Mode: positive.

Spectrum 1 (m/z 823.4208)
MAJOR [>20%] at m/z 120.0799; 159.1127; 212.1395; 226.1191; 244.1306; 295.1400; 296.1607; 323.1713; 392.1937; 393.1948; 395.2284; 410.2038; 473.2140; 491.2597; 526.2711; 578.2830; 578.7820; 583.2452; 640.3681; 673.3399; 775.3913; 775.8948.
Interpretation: Not annotated. Retention time: 4.1 min.

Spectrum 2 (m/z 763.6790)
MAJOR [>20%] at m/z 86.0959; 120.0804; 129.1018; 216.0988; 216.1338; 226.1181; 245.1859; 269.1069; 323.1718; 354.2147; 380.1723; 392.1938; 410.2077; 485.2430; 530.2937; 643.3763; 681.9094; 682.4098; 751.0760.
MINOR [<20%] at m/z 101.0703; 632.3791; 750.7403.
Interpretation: By mass alone: 101.0703 C4H9N2O+, 86.0959 C5H12N+. Possible markers: 86.0959 (leucine or isoleucine immonium). Retention time: 4.1 min.

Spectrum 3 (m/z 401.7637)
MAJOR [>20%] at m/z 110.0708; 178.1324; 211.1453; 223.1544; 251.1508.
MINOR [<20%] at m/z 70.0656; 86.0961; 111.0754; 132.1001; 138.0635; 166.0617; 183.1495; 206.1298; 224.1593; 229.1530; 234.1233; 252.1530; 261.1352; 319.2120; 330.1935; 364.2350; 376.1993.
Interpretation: By mass alone: 110.0708 C5H8N3+, 86.0961 C5H12N+. Possible markers: 110.0708 (histidine immonium). Retention time: 4.1 min.

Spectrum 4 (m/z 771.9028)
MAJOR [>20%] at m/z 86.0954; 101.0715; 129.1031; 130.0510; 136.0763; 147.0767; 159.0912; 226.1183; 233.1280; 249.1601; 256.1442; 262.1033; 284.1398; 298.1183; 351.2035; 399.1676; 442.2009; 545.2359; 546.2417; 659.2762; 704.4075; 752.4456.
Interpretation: By mass alone: 159.0912 C10H11N2+, 86.0954 C5H12N+. Possible markers: 159.0912 (tryptophan immonium), 86.0954 (leucine or isoleucine immonium). Retention time: 4.1 min.

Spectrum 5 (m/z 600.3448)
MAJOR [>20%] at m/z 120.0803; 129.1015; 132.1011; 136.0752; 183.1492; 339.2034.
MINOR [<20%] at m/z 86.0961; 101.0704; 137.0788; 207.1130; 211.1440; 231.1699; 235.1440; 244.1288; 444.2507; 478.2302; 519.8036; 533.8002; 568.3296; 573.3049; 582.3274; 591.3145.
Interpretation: By mass alone: 136.0752 C8H10NO+, 132.1011 C6H14NO2+, 101.0704 C4H9N2O+, 86.0961 C5H12N+. Possible markers: 136.0752 (tyrosine immonium), 86.0961 (leucine or isoleucine immonium). Retention time: 4.1 min.

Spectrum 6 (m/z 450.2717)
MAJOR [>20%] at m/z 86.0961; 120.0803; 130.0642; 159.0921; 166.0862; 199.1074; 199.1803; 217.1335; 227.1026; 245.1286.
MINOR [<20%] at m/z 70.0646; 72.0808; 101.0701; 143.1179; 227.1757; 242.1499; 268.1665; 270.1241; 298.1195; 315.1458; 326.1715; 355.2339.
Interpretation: By mass alone: 166.0862 C9H12NO2+, 143.1179 C7H15N2O+, 130.0642 C9H8N+, 101.0701 C4H9N2O+, 86.0961 C5H12N+, 72.0808 C4H10N+, 70.0646 C4H8N+. Possible markers: 130.0642 (indole methylene), 86.0961 (leucine or isoleucine immonium). Retention time: 4.1 min.

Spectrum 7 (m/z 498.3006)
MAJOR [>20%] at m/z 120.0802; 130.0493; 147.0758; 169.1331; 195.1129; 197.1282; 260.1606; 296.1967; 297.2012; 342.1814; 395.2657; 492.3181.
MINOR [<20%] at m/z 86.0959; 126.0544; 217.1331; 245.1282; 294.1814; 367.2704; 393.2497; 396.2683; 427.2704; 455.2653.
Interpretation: By mass alone: 169.1331 C9H17N2O+, 147.0758 C5H11N2O3+, 130.0493 C5H8NO3+, 126.0544 C6H8NO2+, 86.0959 C5H12N+. Retention time: 4.2 min.

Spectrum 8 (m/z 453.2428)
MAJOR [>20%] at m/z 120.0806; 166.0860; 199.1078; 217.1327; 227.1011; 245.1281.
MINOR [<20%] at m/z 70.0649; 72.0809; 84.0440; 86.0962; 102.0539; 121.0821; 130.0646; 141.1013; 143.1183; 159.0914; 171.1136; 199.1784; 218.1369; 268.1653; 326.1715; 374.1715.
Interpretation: By mass alone: 166.0860 C9H12NO2+, 159.0914 C10H11N2+, 130.0646 C9H8N+, 102.0539 C4H8NO2+, 86.0962 C5H12N+, 84.0440 C4H6NO+, 72.0809 C4H10N+, 70.0649 C4H8N+. Possible markers: 70.0649 (proline immonium). Retention time: 4.2 min.

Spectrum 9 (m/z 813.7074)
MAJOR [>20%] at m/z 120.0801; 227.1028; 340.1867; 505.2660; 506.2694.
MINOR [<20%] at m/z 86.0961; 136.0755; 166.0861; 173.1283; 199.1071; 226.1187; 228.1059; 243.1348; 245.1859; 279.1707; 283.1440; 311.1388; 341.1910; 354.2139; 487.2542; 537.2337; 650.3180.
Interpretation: By mass alone: 136.0755 C8H10NO+, 86.0961 C5H12N+. Retention time: 4.2 min.

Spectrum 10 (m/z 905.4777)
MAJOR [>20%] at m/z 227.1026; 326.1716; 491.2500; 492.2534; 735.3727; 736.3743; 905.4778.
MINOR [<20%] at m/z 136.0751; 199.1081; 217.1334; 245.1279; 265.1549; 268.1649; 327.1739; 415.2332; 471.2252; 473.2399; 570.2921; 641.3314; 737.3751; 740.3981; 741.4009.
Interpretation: [M+H]+ of C46H64N8O11; probably CC(NC(=O)C(N)C(C)C)C(=O)N1CCCC1C(=O)NC(Cc1ccccc1)C(=O)N1CCCC1C(=O)NC(CCC(=O)O)C(=O)NC(C(=O)NC(Cc1ccccc1)C(=O)O)C(C)C or a near isomer. Likely class: Carboxylic acids and derivatives. Confidence 0.78. Retention time: 4.2 min.
Fragment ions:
  136.0751 C8H10NO+
  217.1334 C13H17N2O+
  245.1279 C14H17N2O2+
  268.1649 C13H22N3O3+
  326.1716 C16H20N7O+
  905.4778 C46H65N8O11+ precursor
Structure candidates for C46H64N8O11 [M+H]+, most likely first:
  CC(NC(=O)C(N)C(C)C)C(=O)N1CCCC1C(=O)NC(Cc1ccccc1)C(=O)N1CCCC1C(=O)NC(CCC(=O)O)C(=O)NC(C(=O)NC(Cc1ccccc1)C(=O)O)C(C)C 0.78
  none of these 0.22

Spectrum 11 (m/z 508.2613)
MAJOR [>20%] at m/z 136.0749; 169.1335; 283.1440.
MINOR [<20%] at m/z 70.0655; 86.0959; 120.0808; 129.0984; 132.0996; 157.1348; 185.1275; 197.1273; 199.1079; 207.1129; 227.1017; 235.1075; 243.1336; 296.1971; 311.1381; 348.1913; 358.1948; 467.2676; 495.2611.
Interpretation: By mass alone: 169.1335 C9H17N2O+, 136.0749 C8H10NO+, 86.0959 C5H12N+, 70.0655 C4H8N+. Possible markers: 136.0749 (tyrosine immonium), 86.0959 (leucine or isoleucine immonium). Retention time: 4.2 min.

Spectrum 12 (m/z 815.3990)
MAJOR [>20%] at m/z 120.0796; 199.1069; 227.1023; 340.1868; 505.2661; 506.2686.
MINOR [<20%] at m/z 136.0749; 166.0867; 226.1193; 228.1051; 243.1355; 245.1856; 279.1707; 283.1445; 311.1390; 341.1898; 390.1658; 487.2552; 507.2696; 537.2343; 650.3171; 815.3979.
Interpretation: [M+H]+ of C43H54N6O10; a weak lead is CC(C)CC(NC(=O)C(CCC(=O)O)NC(=O)C1CCCN1C(=O)C(Cc1ccc(O)cc1)NC(=O)C(N)Cc1ccccc1)C(=O)NC(Cc1ccccc1)C(=O)O or something close to it. Confidence 0.52. Retention time: 4.2 min.
Fragment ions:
  136.0749 C8H10NO+
  199.1069 C9H15N2O3+
  245.1856 C12H25N2O3+
  279.1707 C18H21N3+•
  311.1390 C18H19N2O3+
  815.3979 C43H55N6O10+ precursor
Structure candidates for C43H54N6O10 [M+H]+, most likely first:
  CC(C)CC(NC(=O)C(CCC(=O)O)NC(=O)C1CCCN1C(=O)C(Cc1ccc(O)cc1)NC(=O)C(N)Cc1ccccc1)C(=O)NC(Cc1ccccc1)C(=O)O 0.36
  none of these 0.64

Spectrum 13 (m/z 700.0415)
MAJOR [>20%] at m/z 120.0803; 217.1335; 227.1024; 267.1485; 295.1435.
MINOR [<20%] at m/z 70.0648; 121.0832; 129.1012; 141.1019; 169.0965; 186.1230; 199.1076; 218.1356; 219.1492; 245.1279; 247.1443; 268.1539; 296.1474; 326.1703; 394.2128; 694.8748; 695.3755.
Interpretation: By mass alone: 169.0965 C8H13N2O2+, 141.1019 C7H13N2O+, 70.0648 C4H8N+. Retention time: 4.2 min.

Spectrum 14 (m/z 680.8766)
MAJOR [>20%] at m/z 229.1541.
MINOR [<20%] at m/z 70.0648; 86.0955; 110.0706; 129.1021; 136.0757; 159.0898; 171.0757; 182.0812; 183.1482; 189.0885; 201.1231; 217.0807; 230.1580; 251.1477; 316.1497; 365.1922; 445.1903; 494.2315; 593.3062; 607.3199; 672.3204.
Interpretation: By mass alone: 171.0757 C7H11N2O3+, 136.0757 C8H10NO+, 110.0706 C5H8N3+, 86.0955 C5H12N+, 70.0648 C4H8N+. Retention time: 4.2 min.

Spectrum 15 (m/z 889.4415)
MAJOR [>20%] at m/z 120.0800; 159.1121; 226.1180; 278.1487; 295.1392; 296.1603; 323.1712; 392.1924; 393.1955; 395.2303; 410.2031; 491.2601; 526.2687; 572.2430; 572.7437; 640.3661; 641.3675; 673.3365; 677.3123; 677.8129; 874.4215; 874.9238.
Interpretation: By mass alone: 159.1121 C7H15N2O2+. Retention time: 4.2 min.

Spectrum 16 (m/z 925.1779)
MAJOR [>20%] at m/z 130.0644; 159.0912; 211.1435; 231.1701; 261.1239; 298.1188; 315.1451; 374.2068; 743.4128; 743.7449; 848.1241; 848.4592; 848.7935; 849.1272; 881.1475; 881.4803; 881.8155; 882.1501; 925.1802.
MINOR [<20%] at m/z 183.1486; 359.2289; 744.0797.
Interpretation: By mass alone: 159.0912 C10H11N2+, 130.0644 C9H8N+. Possible markers: 159.0912 (tryptophan immonium), 130.0644 (indole methylene). Retention time: 4.3 min.

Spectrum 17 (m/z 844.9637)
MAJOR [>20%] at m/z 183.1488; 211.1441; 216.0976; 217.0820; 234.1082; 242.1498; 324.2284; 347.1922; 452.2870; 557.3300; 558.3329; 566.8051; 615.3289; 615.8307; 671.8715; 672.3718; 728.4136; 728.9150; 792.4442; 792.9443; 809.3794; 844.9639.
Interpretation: Unassigned. Retention time: 4.3 min.

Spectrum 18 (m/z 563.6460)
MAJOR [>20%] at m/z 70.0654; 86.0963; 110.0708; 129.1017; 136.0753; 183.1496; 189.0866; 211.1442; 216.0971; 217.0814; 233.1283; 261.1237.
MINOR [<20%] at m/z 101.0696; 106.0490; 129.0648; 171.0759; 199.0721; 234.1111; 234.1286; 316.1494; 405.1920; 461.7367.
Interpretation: By mass alone: 171.0759 C7H11N2O3+, 136.0753 C8H10NO+, 129.0648 C5H9N2O2+, 110.0708 C5H8N3+, 106.0490 C3H8NO3+, 86.0963 C5H12N+, 70.0654 C4H8N+. Possible markers: 136.0753 (tyrosine immonium), 110.0708 (histidine immonium), 86.0963 (leucine or isoleucine immonium). Retention time: 4.3 min.

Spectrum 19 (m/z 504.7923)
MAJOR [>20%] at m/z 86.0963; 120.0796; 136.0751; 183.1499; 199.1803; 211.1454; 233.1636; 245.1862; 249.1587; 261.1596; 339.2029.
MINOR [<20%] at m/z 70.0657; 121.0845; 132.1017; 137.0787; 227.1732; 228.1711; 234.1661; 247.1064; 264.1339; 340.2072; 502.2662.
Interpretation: By mass alone: 136.0751 C8H10NO+, 132.1017 C6H14NO2+, 86.0963 C5H12N+. Possible markers: 136.0751 (tyrosine immonium), 86.0963 (leucine or isoleucine immonium). Retention time: 4.3 min.

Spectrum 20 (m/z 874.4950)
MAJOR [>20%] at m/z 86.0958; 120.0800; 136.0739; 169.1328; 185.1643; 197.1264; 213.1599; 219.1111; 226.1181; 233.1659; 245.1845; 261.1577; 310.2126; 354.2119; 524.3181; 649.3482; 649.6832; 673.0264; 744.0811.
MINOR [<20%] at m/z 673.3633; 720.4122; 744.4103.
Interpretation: By mass alone: 169.1328 C9H17N2O+, 86.0958 C5H12N+. Possible markers: 86.0958 (leucine or isoleucine immonium). Retention time: 4.3 min.

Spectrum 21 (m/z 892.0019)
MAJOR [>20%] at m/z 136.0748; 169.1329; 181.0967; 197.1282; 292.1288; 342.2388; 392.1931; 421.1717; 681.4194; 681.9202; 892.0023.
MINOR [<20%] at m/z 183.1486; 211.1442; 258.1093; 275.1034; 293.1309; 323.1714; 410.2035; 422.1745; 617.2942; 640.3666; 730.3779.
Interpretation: By mass alone: 169.1329 C9H17N2O+. Retention time: 4.3 min.

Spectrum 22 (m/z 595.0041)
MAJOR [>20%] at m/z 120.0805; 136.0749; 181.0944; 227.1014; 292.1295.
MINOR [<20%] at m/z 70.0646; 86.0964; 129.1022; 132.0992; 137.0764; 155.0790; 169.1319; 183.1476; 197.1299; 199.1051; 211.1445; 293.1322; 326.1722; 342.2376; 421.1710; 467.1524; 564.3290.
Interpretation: By mass alone: 136.0749 C8H10NO+, 86.0964 C5H12N+, 70.0646 C4H8N+. Possible markers: 136.0749 (tyrosine immonium), 70.0646 (proline immonium). Retention time: 4.3 min.

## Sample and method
Organism or sample type: Mus musculus
Acquired on: impact
Method: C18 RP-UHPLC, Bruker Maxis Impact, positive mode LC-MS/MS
